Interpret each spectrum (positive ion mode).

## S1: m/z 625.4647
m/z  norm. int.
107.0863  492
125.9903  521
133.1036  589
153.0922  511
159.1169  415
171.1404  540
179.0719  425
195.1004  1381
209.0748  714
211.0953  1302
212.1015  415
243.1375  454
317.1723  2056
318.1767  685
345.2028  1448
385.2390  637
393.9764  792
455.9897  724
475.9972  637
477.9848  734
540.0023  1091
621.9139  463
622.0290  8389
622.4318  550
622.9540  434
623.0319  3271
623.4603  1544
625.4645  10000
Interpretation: Tentative composition C34H66NaO8+. This ion alone may not settle the call. Some main peaks are unassigned, so the spectrum may be mixed. Retention 9.0 min.

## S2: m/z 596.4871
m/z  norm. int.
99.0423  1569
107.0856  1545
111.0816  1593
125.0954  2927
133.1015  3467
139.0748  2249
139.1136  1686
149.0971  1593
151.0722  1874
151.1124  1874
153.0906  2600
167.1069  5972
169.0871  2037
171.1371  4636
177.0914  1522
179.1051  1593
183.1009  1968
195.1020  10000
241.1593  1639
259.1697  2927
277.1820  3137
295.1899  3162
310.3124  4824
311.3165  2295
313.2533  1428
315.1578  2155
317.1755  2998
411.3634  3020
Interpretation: The ion is C35H66NO6+. This scan alone may not settle the call. Estimated probability 0.93. Retention 9.0 min.
Annotated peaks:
  107.0856 C8H11+
  125.0954 C8H13O+
  133.1015 C10H13+
  139.0748 C8H11O2+
  149.0971 C10H13O+
  151.1124 C10H15O+
  153.0906 C9H13O2+
  167.1069 C10H15O2+
  171.1371 C10H19O2+
  177.0914 C11H13O2+
  183.1009 C10H15O3+
  195.1020 C11H15O3+
  241.1593 C17H21O+
  259.1697 C17H23O2+
  277.1820 C20H23N+•
  295.1899 C17H27O4+
  310.3124 C20H40NO+
  313.2533 C22H33O+
  317.1755 C19H25O4+

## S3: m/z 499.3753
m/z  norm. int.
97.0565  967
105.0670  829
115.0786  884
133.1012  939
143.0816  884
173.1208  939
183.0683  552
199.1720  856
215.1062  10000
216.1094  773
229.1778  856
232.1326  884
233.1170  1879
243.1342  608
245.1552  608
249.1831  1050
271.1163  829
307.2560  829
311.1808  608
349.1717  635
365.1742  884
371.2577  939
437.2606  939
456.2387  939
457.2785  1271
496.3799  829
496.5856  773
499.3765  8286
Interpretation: Tentative composition C30H52NaO4+. Estimated probability 0.66. Retention 9.0 min.
Annotated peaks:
  133.1012 C10H13+
  215.1062 C14H15O2+
  233.1170 C14H17O3+
  243.1342 C14H20NaO2+
  245.1552 C16H21O2+
  249.1831 C14H26NaO2+
  371.2577 C22H36NaO3+
  499.3765 precursor

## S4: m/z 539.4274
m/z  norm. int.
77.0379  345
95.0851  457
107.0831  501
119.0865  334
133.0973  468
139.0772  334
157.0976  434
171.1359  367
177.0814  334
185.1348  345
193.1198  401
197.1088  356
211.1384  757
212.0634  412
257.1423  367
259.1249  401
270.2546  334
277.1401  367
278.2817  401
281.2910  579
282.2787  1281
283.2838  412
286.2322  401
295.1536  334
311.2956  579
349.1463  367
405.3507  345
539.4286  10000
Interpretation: By mass alone: 119.0865 C9H11+, 95.0851 C7H11+, 77.0379 C6H5+. Retention 9.0 min.

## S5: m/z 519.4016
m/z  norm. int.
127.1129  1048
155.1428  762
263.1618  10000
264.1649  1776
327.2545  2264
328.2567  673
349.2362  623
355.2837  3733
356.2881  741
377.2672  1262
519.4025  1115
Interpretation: Ion C30H56NaO5+, likely [M+Na]+ of C30H56O5; structure open. Class: Fatty Acyls. This scan alone may not settle the call. Estimated probability 0.92. Retention 9.1 min.
Annotated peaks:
  155.1428 C10H19O+
  263.1618 C14H24NaO3+
  327.2545 C19H35O4+
  349.2362 C19H34NaO4+
  377.2672 C21H38NaO4+
  519.4025 precursor

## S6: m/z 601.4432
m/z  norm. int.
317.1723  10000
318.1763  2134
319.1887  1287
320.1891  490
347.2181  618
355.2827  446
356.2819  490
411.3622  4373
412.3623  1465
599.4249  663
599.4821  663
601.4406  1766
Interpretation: Tentative composition C37H61O6+. This scan alone may not settle the call. Retention 9.1 min.

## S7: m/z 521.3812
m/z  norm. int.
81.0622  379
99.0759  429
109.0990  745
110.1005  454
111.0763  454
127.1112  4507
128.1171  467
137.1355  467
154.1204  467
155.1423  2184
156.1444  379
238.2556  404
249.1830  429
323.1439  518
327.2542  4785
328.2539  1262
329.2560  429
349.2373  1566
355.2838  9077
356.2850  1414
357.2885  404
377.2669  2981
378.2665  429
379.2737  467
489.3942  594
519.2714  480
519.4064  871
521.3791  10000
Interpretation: Tentative composition C29H54NaO6+. Retention 9.1 min.
Annotated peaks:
  127.1112 C8H15O+
  155.1423 C10H19O+
  249.1830 C14H26NaO2+
  327.2542 C19H35O4+
  349.2373 C19H34NaO4+
  377.2669 C21H38NaO4+
  521.3791 precursor

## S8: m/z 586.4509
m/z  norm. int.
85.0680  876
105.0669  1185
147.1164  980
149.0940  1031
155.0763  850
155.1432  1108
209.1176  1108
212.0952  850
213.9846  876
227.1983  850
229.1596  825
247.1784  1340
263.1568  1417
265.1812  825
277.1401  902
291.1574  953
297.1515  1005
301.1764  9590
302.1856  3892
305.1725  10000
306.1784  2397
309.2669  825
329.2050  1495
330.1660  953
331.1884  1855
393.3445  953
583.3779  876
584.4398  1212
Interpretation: By mass alone: 147.1164 C11H15+. Retention 9.2 min.

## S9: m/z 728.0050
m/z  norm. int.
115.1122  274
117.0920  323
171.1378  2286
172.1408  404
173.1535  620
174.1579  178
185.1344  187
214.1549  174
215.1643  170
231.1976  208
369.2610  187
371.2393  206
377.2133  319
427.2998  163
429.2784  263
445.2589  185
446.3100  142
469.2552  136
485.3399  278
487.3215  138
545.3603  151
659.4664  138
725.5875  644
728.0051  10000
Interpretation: By mass alone: 117.0920 C6H13O2+, 115.1122 C7H15O+. Retention 9.2 min.

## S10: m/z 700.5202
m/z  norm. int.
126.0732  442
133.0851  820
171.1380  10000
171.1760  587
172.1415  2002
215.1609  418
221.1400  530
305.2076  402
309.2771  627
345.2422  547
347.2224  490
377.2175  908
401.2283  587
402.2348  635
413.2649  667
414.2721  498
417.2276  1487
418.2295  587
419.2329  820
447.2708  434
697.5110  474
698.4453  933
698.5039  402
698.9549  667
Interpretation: Tentative composition C35H74NO12+. Estimated probability 0.53. Retention 9.2 min.
Annotated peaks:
  133.0851 C6H13O3+
  171.1380 C10H19O2+
  309.2771 C20H37O2+
  345.2422 C22H33O3+
  347.2224 C21H31O4+
  377.2175 C18H33O8+
  402.2348 C16H36NO10+
  414.2721 C18H40NO9+

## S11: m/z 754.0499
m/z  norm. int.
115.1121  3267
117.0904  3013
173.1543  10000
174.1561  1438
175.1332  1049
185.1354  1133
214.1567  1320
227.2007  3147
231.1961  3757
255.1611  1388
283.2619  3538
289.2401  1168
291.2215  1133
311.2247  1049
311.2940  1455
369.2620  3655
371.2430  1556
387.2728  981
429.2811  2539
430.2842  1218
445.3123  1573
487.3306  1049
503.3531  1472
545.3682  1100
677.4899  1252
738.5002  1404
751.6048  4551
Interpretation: By mass alone: 173.1543 C10H21O2+, 115.1121 C7H15O+. Retention 9.3 min.

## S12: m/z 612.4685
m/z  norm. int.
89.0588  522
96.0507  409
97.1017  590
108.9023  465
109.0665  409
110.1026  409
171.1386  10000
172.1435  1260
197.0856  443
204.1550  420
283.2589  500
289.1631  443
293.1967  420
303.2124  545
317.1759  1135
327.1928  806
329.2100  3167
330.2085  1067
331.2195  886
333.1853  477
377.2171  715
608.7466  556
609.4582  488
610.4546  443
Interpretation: [M+NH4]+ of C31H62O10; best candidate, uncertain: CCCCCCCOCCOCCOCCOCCOCCOCCOCCOCCOC(=O)CCCCCCC. Class: Fatty Acyls. This scan alone may not settle the call. Estimated probability 0.55. Retention 9.3 min.
Annotated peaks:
  89.0588 C4H9O2+
  97.1017 C7H13+
  171.1386 C10H19O2+
  289.1631 C14H25O6+
  293.1967 C14H29O6+
  303.2124 C23H27+
  317.1759 C19H25O4+
  329.2100 C21H29O3+
  330.2085 C20H28NO3+
Possible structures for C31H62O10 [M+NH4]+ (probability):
  CCCCCCCOCCOCCOCCOCCOCCOCCOCCOCCOC(=O)CCCCCCC, p=0.55
  CCCCCCCOCCOCCOCCOCCOCCOCCOCCOCCOC(=O)C(CC)CCCC, p=0.05
  none of these, p=0.40

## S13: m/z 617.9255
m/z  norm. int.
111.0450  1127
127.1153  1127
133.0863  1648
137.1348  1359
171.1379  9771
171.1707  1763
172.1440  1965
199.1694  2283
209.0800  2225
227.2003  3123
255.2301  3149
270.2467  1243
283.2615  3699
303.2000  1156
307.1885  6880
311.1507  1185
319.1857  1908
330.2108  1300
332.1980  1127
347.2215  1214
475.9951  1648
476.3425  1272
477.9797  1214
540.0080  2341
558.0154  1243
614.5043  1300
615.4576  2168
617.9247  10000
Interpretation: By mass alone: 133.0863 C6H13O3+, 111.0450 C6H7O2+. Often a marker: 133.0863 (polyethylene glycol unit); isomers are possible. Retention 9.3 min.

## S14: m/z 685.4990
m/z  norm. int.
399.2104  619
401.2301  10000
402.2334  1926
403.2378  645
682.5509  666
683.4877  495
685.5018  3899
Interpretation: Tentative composition C40H70NaO7+. Estimated probability 0.64. Retention 9.4 min.
Annotated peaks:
  401.2301 C22H34NaO5+
  685.5018 precursor

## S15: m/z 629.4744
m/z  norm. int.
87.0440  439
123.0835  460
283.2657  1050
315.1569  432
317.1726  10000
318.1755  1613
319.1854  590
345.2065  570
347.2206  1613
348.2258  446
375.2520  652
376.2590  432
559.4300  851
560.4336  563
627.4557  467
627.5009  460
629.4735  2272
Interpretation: Tentative composition C37H66NaO6+. This ion alone may not settle the call. Estimated probability 0.70. Retention 9.4 min.
Annotated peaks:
  87.0440 C4H7O2+
  315.1569 C17H24NaO4+
  317.1726 C17H26NaO4+
  345.2065 C21H29O4+
  559.4300 C33H60NaO5+ (loss of C4H6O)
  629.4735 precursor

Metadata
Species: Homo sapiens
Instrument: maXis
Study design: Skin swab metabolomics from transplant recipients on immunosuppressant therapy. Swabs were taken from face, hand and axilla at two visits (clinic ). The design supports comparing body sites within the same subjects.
Time: clinic visit
Side: Left
Material: face skin swab
Treatment: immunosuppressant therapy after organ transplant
Clinical group: transplant recipients, chronic illness
Extract: methanol 100%
Method: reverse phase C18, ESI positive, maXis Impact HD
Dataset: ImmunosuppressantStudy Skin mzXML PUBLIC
